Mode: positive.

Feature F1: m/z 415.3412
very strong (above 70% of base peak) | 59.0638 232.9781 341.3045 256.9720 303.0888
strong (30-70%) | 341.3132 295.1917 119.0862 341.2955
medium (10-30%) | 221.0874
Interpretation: Tentative composition C24H47O5+. This scan alone may not settle the call. Retention 4.3 min.

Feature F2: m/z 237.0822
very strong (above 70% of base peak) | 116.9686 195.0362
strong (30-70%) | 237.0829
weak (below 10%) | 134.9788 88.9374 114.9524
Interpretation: Probably not a sample metabolite as such: calcium adduct ion, CaC8H21O3S+. Estimated probability 0.93. Retention 9.8 min.

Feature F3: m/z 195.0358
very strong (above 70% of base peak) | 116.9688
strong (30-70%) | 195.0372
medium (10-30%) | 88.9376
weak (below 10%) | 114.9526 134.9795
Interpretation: Reads as inorganic or metal-containing ion. Estimated probability 0.80. Retention 9.6 min.

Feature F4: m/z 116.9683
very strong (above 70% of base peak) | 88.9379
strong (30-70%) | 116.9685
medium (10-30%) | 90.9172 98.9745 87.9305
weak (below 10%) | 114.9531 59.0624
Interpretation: Reads as inorganic or metal-containing ion. Estimated probability 0.80. Retention 9.7 min.

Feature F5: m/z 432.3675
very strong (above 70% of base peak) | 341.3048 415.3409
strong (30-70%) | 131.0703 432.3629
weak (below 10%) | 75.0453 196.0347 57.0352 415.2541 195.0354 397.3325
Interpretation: Tentative composition C24H50NO5+. Retention 4.2 min.
Peak assignments: 415.3409 = C24H47O5+; 397.3325 = C24H45O4+; 341.3048 = C21H41O3+; 131.0703 = C6H11O3+; 75.0453 = C3H7O2+

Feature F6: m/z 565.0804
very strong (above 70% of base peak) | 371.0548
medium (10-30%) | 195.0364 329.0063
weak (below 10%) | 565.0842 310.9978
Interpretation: Formula candidates: C16H27N2O16P2+, score 0.21. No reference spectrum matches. Retention 8.7 min.

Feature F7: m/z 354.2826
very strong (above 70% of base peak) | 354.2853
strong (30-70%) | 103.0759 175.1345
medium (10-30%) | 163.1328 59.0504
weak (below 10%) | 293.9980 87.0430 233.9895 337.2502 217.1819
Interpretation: Tentative composition C17H40NO6+. Likely class: Organooxygen compounds. Estimated probability 0.86. Retention 9.5 min.
Peak assignments: 354.2853 = precursor; 175.1345 = C12H17N+•; 163.1328 = C8H19O3+; 103.0759 = C5H11O2+; 87.0430 = C4H7O2+

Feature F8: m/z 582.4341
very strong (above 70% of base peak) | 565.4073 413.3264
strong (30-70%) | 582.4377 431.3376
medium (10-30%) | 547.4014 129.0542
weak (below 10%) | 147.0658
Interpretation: Tentative composition C33H60NO7+. Estimated probability 0.64. Retention 5.0 min.
Peak assignments: 582.4377 = precursor; 565.4073 = C33H57O7+; 547.4014 = C33H55O6+; 431.3376 = C24H47O6+; 413.3264 = C24H45O5+; 147.0658 = C6H11O4+; 129.0542 = C6H9O3+

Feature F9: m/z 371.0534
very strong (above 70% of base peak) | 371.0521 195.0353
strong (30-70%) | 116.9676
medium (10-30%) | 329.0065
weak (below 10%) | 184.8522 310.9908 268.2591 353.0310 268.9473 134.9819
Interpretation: Reads as metal adduct ion. Estimated probability 0.78. Retention 8.0 min.

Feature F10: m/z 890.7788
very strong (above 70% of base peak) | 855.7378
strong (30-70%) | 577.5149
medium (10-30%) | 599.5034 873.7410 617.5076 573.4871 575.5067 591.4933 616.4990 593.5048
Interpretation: Ion formula C55H104NO7+; adduct and structure open. Retention 9.4 min.

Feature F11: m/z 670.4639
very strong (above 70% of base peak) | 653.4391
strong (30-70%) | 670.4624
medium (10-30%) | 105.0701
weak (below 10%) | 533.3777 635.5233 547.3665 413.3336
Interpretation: Neutral losses: NH3 to 653.4391. Low-mass fragments fit 105.0701 C8H9+. Formula: undetermined. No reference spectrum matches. Retention 5.8 min.

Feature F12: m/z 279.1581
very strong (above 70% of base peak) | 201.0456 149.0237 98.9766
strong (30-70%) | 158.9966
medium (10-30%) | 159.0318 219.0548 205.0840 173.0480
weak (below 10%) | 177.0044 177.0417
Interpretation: Probably not a sample metabolite as such: calcium adduct ion, CaC10H27N2O4+. Estimated probability 0.73. Retention 4.2 min.

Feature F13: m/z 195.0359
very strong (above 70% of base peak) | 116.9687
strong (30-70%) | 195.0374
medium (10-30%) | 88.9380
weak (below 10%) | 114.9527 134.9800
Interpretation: Reads as inorganic or metal-containing ion. Estimated probability 0.80. Retention 7.7 min.

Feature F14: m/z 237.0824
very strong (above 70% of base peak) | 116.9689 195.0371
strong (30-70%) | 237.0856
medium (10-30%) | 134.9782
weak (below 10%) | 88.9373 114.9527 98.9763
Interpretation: Probably not a sample metabolite as such: calcium adduct ion, CaC8H21O3S+. Estimated probability 0.93. Retention 5.9 min.

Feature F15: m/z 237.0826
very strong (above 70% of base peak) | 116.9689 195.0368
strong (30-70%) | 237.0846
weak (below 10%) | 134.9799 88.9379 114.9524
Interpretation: Probably not a sample metabolite as such: calcium adduct ion, CaC8H21O3S+. Estimated probability 0.93. Retention 7.7 min.

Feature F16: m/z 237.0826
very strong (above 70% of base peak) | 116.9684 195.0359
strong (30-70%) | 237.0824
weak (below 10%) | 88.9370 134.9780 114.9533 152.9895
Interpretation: Probably not a sample metabolite as such: calcium adduct ion, CaC8H21O3S+. Estimated probability 0.93. Retention 4.3 min.

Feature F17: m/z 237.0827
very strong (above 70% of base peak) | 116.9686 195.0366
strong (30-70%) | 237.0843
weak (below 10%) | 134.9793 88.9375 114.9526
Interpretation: Probably not a sample metabolite as such: calcium adduct ion, CaC8H21O3S+. Estimated probability 0.93. Retention 9.3 min.

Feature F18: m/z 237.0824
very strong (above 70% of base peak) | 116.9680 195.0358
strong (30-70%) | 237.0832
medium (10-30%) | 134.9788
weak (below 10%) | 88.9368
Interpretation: Probably not a sample metabolite as such: calcium adduct ion, CaC8H21O3S+. Estimated probability 0.93. Retention 3.9 min.

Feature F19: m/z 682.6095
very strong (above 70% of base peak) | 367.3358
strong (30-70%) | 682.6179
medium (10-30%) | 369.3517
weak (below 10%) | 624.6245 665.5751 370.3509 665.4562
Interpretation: Likely the lipid CE 18:2;O (C45H76O3, [M+NH4]+). Estimated probability 0.77. Retention 9.6 min.
Peak assignments: 682.6179 = precursor; 369.3517 = C27H45+; 367.3358 = C27H43+

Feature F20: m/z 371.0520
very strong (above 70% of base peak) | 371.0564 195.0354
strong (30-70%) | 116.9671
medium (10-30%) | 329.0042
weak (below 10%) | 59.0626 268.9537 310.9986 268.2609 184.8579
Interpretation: Reads as metal adduct ion. Estimated probability 0.78. Retention 8.2 min.

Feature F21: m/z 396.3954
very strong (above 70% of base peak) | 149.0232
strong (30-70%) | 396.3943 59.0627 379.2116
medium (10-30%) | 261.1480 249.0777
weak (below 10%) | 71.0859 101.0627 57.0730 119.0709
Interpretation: Low-mass fragments fit 119.0709 C5H11O3+, 71.0859 C5H11+. Formula: undetermined. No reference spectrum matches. Retention 4.3 min.

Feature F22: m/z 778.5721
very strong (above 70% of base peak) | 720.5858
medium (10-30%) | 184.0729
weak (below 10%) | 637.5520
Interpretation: Tentative composition C45H81NO7P+. Likely class: Glycerophospholipids. This scan alone may not settle the call. Estimated probability 0.88. Retention 7.1 min.
Peak assignments: 184.0729 = C5H15NO4P+

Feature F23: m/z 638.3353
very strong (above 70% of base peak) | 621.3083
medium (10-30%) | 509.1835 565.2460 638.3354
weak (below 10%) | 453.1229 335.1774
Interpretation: Tentative composition C33H54NO7P2+. Estimated probability 0.59. Retention 4.7 min.
Candidates for C33H50O7P2 [M+NH4]+, with the chance of each: CC(C)(C)c1ccc(OP2OCC3(CO2)COP(=O)(Oc2ccc(C(C)(C)C)cc2C(C)(C)C)OC3)c(C(C)(C)C)c1 (0.39); none of these (0.61)
Peak assignments: 638.3354 = precursor; 621.3083 = C33H51O7P2+; 565.2460 = C29H43O7P2+; 509.1835 = C25H35O7P2+; 453.1229 = C21H27O7P2+

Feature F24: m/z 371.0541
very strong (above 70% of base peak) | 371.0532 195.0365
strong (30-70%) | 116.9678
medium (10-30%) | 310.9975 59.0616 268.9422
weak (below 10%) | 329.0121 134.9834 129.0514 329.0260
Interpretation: Reads as metal adduct ion. Estimated probability 0.78. Retention 4.1 min.

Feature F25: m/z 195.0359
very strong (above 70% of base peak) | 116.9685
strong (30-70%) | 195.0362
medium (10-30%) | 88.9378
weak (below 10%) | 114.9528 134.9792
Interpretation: Reads as inorganic or metal-containing ion. Estimated probability 0.80. Retention 4.1 min.

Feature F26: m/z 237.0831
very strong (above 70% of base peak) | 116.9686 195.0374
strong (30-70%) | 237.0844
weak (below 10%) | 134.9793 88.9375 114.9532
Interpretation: Probably not a sample metabolite as such: calcium adduct ion, CaC8H21O3S+. Estimated probability 0.93. Retention 9.1 min.

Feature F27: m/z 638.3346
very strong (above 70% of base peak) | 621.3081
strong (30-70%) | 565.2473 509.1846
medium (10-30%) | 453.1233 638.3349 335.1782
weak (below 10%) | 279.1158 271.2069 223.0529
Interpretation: Tentative composition C33H54NO7P2+. Estimated probability 0.59. Retention 4.9 min.
Candidates for C33H50O7P2 [M+NH4]+, with the chance of each: CC(C)(C)c1ccc(OP2OCC3(CO2)COP(=O)(Oc2ccc(C(C)(C)C)cc2C(C)(C)C)OC3)c(C(C)(C)C)c1 (0.39); none of these (0.61)
Peak assignments: 638.3349 = precursor; 621.3081 = C33H51O7P2+; 565.2473 = C29H43O7P2+; 509.1846 = C25H35O7P2+; 453.1233 = C21H27O7P2+; 271.2069 = C19H27O+

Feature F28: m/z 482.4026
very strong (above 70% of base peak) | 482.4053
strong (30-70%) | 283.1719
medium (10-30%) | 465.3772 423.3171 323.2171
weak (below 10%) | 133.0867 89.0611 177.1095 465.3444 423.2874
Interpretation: Ion formula C25H56NO7+; adduct and structure open. This scan alone may not settle the call. Retention 4.2 min.

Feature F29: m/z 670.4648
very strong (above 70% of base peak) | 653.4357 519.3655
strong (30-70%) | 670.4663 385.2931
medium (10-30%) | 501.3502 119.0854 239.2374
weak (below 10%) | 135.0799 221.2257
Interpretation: Tentative composition C40H64NO7+. Estimated probability 0.62. Retention 5.2 min.
Peak assignments: 670.4663 = precursor; 519.3655 = C31H51O6+; 385.2931 = C22H41O5+; 239.2374 = C16H31O+; 221.2257 = C16H29+; 135.0799 = C9H11O+; 119.0854 = C9H11+

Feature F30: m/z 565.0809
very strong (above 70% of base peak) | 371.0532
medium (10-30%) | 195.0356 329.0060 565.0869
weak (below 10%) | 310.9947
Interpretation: Formula candidates: C16H27N2O16P2+, score 0.19. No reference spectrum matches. Retention 9.9 min.

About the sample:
Source: Homo sapiens
Material: fasted plasma
Method: positive mode QTOF
Clinical group: healthy control
Data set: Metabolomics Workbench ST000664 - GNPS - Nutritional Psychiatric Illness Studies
